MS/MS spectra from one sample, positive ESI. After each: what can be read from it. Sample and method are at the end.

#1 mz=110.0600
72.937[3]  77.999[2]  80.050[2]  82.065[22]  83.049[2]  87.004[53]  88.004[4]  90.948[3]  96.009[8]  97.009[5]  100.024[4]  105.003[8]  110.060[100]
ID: Best ion formula, uncertain: C6H8NO+. Retention 16.0 min.

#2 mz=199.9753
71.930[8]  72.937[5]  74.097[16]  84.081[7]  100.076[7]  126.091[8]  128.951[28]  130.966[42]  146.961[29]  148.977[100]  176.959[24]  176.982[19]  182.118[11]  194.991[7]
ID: Reads as inorganic or metal-containing ion. Retention 16.0 min.

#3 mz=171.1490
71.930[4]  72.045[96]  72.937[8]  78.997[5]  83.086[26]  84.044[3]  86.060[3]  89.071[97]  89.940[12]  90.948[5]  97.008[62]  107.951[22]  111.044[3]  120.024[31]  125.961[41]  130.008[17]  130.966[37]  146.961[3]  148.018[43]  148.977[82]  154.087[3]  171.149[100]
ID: [M+H]+ of C9H18N2O; a weak lead is 3-Cyclohexyl-1,1-dimethylurea, CN(C)C(=O)NC1CCCCC1 or something close to it. Much of the strong signal is not assigned to this ion. Retention 16.0 min.

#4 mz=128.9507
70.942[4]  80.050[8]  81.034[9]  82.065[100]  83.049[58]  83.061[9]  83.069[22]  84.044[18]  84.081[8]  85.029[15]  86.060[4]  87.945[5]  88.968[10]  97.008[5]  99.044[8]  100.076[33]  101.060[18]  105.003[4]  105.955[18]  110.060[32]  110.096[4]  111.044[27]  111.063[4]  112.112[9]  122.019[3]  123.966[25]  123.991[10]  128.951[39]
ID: No confident match or formula. Retention 16.0 min.

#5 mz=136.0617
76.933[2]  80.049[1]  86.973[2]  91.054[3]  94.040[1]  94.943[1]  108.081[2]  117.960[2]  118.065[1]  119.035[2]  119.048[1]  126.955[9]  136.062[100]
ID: Composition C5H6N5+; not identified further. Retention 16.0 min.

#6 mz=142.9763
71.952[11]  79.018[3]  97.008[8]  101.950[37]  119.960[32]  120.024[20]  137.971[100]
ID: Reads as inorganic or metal-containing ion. Retention 16.0 min.

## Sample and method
Sample origin: Solanum lycopersicum
MS platform: Q Exactive
Preparation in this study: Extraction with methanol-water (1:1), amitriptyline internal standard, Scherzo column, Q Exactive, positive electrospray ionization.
Material: Seedling
Extract: methanol-water (1:1)
Time: 48h
Method: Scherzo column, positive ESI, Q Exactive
Data set: Tomato Endophyte Positive Mode
MassIVE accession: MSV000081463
